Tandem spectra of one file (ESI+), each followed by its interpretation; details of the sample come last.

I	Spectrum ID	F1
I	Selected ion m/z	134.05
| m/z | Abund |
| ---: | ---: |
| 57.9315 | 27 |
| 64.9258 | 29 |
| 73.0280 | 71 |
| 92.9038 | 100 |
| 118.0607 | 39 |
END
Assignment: Reads as inorganic or metal-containing ion. This scan alone may not settle the call. Elutes at 9.9 min.

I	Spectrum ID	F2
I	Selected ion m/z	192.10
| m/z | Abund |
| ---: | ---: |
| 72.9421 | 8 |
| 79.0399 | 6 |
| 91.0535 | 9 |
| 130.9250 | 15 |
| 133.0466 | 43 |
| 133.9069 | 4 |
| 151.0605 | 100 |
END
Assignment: Reads as inorganic or metal-containing ion. This scan alone may not settle the call. Elutes at 9.9 min.

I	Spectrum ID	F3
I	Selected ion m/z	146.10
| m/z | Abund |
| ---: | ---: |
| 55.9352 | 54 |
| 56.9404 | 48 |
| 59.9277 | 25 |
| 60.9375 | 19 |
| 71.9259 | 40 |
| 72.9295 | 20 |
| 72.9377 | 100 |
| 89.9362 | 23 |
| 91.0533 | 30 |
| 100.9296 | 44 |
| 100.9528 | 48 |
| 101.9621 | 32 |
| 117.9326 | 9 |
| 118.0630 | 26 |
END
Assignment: Reads as inorganic or metal-containing ion. Elutes at 9.9 min.

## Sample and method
Organism or sample type: Mus musculus
Mass spectrometer: ABI Sciex 5600 TripleTOF
Run details: treatment: none (chow diet); genotype: wild type; material: serum; chromatography: Reversed phase; ACQUITY UPLC BEH C18 (100 x 2.1mm,1.7um)
Title: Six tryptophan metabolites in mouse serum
